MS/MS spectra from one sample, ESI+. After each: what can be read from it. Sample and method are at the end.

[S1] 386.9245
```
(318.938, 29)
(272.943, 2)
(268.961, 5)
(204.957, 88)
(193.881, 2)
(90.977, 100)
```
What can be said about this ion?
Reads as inorganic or metal-containing ion. (p = 0.80). Retention 0.6 min.

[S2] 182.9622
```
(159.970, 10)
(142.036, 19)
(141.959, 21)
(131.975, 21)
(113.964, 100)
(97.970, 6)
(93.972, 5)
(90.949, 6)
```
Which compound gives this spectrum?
Reads as inorganic or metal-containing ion. (p = 0.80). Retention 0.6 min.

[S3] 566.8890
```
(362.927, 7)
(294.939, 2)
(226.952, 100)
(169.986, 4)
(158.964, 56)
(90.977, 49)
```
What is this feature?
Reads as inorganic or metal-containing ion. (p = 0.80). Retention 0.6 min.

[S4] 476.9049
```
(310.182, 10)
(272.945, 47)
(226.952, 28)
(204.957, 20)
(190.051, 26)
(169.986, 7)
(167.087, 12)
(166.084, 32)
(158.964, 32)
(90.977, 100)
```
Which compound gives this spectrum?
Reads as inorganic or metal-containing ion. (p = 0.80). Retention 0.6 min.

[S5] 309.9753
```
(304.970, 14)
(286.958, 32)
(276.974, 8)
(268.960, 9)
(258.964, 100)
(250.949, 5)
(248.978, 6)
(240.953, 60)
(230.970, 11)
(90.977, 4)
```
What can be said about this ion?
Reads as inorganic or metal-containing ion. (p = 0.80). Retention 0.5 min.

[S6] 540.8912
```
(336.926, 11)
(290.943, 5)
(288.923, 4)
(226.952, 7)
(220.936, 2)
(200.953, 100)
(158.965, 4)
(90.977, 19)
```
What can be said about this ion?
Reads as inorganic or metal-containing ion. (p = 0.80). Retention 0.6 min.

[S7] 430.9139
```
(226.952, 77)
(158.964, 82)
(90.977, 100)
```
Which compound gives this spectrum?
Probably not a sample metabolite as such: salt cluster ion, C6H6O12Na7+. (p = 0.84). Retention 0.6 min.

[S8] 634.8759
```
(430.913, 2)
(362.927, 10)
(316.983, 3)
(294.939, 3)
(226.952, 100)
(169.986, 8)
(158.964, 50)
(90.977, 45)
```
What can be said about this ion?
Reads as inorganic or metal-containing ion. (p = 0.80). Retention 0.6 min.

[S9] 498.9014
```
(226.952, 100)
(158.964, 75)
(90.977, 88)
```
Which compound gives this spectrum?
Probably not a sample metabolite as such: salt cluster ion, C7H3O10F6Na6+. (p = 0.96). Retention 0.6 min.

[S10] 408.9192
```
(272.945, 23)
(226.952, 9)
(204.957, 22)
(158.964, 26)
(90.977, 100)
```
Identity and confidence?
Reads as inorganic or metal-containing ion. (p = 0.80). Retention 0.6 min.

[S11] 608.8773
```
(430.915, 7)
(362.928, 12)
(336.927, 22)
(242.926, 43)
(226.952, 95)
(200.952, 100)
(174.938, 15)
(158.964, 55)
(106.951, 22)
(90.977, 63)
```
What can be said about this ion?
Reads as inorganic or metal-containing ion. (p = 0.80). Retention 0.6 min.

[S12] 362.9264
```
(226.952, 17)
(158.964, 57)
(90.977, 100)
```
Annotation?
Probably not a sample metabolite as such: salt cluster ion, C5H5O10Na6+. (p = 0.94). Retention 0.6 min.

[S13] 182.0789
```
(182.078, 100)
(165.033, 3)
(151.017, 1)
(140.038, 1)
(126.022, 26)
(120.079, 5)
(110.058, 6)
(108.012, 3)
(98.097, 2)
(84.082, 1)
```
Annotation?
Likely formula C7H13NO3 ([M+Na]+, ion C7H13NNaO3+). Retention 0.6 min.

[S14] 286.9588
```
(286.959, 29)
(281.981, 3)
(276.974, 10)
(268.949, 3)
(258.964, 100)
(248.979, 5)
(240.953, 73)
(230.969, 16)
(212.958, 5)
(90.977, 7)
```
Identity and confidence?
Reads as inorganic or metal-containing ion. (p = 0.80). Retention 0.5 min.

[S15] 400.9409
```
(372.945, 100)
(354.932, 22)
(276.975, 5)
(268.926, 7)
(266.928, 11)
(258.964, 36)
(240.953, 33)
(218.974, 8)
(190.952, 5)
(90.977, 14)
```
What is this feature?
Reads as inorganic or metal-containing ion. (p = 0.80). Retention 0.5 min.

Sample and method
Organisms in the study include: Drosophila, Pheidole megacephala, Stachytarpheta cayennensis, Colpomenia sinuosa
MS platform: Q Exactive
Extract: methanol-water (4:1)
Method: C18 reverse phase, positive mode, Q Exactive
Latitude and longitude as deposited: 21.64 N, 158.07 W
Material: insect
Title: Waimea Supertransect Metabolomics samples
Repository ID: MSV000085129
